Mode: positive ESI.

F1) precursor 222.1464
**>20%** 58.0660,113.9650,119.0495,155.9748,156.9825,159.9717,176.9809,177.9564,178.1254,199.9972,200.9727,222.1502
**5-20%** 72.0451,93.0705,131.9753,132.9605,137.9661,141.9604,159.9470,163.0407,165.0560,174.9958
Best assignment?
Low-mass fragments fit 72.0451 C3H6NO+, 58.0660 C3H8N+. Formula: undetermined. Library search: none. RT 3.3 min.

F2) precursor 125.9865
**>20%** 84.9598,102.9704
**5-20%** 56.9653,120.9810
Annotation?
Likely calcium adduct ion: CaC3H4NO2+. (p = 0.65). RT 3.4 min.

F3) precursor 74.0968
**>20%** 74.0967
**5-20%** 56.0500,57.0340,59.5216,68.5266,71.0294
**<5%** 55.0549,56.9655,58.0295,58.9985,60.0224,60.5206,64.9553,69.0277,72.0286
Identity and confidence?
Tentative composition C4H12N+. RT 3.4 min.

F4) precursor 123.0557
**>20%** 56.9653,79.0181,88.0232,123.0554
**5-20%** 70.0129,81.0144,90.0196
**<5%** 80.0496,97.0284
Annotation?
Likely formula C6H6N2O ([M+H]+, ion C6H7N2O+). RT 3.3 min.

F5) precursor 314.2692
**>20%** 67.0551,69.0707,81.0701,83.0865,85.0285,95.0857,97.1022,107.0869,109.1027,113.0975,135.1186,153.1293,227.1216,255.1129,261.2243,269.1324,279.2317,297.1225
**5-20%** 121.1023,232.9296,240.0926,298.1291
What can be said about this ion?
Composition C18H36NO3+; not identified further. A better scan would help confirm this. RT 3.6 min.

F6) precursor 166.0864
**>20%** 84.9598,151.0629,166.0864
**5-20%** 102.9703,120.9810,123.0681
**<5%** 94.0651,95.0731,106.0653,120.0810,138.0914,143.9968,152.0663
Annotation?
Likely formula C9H11NO2 ([M+H]+, ion C9H12NO2+). RT 3.5 min.

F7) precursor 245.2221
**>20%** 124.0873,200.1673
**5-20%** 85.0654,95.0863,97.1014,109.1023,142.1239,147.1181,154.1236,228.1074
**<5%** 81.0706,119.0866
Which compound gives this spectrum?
Low-mass fragments fit 97.1014 C7H13+, 85.0654 C5H9O+. Candidate ion formulas, none certain: C13H29N2O2+ 0.28. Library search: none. RT 3.3 min.

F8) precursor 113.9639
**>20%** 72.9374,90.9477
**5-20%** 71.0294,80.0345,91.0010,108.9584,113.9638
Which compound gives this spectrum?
Likely iron adduct ion: FeC2H4NO+. (p = 0.97). RT 3.3 min.

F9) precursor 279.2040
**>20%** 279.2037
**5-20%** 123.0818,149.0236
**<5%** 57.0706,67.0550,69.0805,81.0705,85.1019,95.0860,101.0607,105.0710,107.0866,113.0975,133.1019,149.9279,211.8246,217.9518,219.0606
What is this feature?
Composition C14H28N2NaO2+; not identified further. Another ion of the same compound would help confirm this. RT 3.6 min.

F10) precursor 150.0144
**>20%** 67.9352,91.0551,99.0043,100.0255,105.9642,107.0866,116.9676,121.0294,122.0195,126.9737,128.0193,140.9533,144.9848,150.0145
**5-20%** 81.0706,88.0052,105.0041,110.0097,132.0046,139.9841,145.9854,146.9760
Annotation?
Neutral losses: H2O to 132.0046, CO to 122.0195. Formula: undetermined. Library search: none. RT 3.7 min.

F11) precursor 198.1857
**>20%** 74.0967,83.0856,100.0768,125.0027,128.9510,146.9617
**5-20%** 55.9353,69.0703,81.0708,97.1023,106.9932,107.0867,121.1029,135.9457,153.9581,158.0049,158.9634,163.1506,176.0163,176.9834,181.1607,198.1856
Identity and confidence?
Likely formula C12H23NO ([M+H]+, ion C12H24NO+). Much of the strong signal is not assigned to this ion. RT 3.5 min.

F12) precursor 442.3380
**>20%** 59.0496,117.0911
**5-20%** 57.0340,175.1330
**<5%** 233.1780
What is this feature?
Likely PPG (7), CC(O)COC(C)COC(C)COC(C)COC(C)COC(C)COC(C)CO (C21H44O8, [M+NH4]+). Class: Organooxygen compounds. (p = 0.86). RT 3.6 min.
Assigned peaks: 175.1330: C9H19O3+ | 117.0911: C6H13O2+ | 59.0496: C3H7O+ | 57.0340: C3H5O+
Chance of each structure for C21H44O8 [M+NH4]+: PPG (7), CC(O)COC(C)COC(C)COC(C)COC(C)COC(C)COC(C)CO, p=86% | CC(O)COCC(C)OCC(C)OCC(C)OCC(C)OCC(C)OCC(C)O, p=3% | none of these, p=11%

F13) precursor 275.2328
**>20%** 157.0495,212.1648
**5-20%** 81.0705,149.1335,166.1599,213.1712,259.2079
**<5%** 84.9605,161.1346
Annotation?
Formula: undetermined. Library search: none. RT 3.5 min.

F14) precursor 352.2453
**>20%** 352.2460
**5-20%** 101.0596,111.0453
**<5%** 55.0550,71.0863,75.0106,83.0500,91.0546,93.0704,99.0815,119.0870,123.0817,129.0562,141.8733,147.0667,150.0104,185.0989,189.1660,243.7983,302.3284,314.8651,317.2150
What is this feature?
Low-mass fragments fit 111.0453 C6H7O2+, 99.0815 C6H11O+, 93.0704 C7H9+, 91.0546 C7H7+, 83.0500 C5H7O+, 71.0863 C5H11+, 55.0550 C4H7+. Formula: undetermined. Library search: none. RT 3.4 min.

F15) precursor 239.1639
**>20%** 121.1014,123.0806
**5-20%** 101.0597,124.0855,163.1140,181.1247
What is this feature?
Likely formula C14H22O3 ([M+H]+, ion C14H23O3+). (p = 0.84). RT 3.5 min.
Assigned peaks: 123.0806: C8H11O+ | 121.1014: C9H13+ | 101.0597: C5H9O2+

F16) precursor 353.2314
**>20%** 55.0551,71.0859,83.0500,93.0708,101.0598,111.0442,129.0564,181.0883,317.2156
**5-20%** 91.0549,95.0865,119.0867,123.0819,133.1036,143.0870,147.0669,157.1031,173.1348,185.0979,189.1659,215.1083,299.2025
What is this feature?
[M+H]+ of C20H32O5; a weak lead is PGI2, CCCCCC(O)C=CC1C(O)CC2OC(=CCCCC(=O)O)CC21 or something close to it. (p = 0.52). RT 3.4 min.
Assigned peaks: 299.2025: C20H27O2+ (3 H2O lost) | 119.0867: C9H11+ | 111.0442: C6H7O2+ | 101.0598: C5H9O2+ | 95.0865: C7H11+ | 93.0708: C7H9+ | 91.0549: C7H7+ | 83.0500: C5H7O+ | 71.0859: C5H11+ | 55.0551: C4H7+
Chance of each structure: 6-keto-PGF1a, CCCCCC(O)C=CC1C(O)CC(O)C1CC(=O)CCCCC(=O)O as [M+H-H2O]+, p=30% | PGI2, CCCCCC(O)C=CC1C(O)CC2OC(=CCCCC(=O)O)CC21 as [M+H]+, p=19% | none of these, p=51%

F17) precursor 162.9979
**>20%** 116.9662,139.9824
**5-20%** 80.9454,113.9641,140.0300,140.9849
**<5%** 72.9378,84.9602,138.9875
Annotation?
Reads as inorganic or metal-containing ion. (p = 0.80). RT 3.5 min.

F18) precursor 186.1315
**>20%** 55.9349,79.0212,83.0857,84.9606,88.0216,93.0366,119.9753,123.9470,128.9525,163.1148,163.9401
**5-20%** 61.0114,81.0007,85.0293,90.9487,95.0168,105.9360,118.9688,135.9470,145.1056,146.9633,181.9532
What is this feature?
Tentative composition C10H20NS+. Much of the strong signal is not assigned to this ion. RT 3.6 min.

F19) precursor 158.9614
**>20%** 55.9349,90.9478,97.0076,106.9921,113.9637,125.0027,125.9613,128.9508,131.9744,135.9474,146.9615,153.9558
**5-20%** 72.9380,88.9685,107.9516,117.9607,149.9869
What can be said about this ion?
Reads as inorganic or metal-containing ion. (p = 0.80). RT 3.7 min.

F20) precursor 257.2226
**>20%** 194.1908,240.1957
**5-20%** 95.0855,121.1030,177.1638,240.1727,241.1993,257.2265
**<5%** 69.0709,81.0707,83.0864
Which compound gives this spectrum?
Likely formula C14H28N2O2 ([M+H]+, ion C14H29N2O2+). Class: Fatty Acyls. (p = 0.78). RT 3.6 min.
Assigned peaks: 240.1957: C14H26NO2+ (NH3 lost) | 194.1908: C13H24N+ (CH5NO2 lost) | 177.1638: C13H21+ (CH8N2O2 lost) | 95.0855: C7H11+ | 83.0864: C6H11+ | 81.0707: C6H9+ | 69.0709: C5H9+
Chance of each structure: tetradecanediamide, NC(=O)CCCCCCCCCCCCC(N)=O as [M+H]+, p=44% | 13-cyanotridecanoic acid, N#CCCCCCCCCCCCCC(=O)O as [M+NH4]+, p=7% | none of these, p=49%

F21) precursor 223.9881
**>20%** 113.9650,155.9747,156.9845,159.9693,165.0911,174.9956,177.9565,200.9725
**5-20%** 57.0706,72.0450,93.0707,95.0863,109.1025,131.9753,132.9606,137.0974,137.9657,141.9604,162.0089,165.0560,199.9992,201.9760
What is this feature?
Reads as inorganic or metal-containing ion. (p = 0.80). RT 3.6 min.

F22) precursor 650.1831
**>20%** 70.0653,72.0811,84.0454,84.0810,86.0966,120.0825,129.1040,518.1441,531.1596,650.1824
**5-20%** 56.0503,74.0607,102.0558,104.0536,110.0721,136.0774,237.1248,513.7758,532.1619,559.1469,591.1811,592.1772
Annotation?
Neutral losses: C5H8O4 to 518.1441. Low-mass fragments fit 102.0558 C4H8NO2+, 86.0966 C5H12N+, 84.0810 C5H10N+, 84.0454 C4H6NO+, 74.0607 C3H8NO+, 72.0811 C4H10N+, 70.0653 C4H8N+, 56.0503 C3H6N+. Formula: undetermined. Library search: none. RT 3.4 min.

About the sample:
Sample origin: Mus musculus
MS platform: Q-Exactive
Preparation in this study: Small molecules extracted from frozen mesenteric lymph nodes; analysed on a Q-Exactive mass spectrometer.
Study design: Mesenteric lymph node metabolites from male LDLR knockout mice on a high-fat diet, exposed either to room air or to IHH in a chamber for 4, 6 or 8 weeks. The design compares exposed mice with air controls.
Treatment: IHH exposure in chamber
Medium: high-fat diet
Latitude and longitude as deposited: 32.84 N, 117.26 W
Genotype: LDLR knockout
Material: mesenteric lymph node
Time: 4 weeks
Data set: Mouse Mesenteric Lymph Node Metabolites
Tags: Mouse, Lymph Node
MassIVE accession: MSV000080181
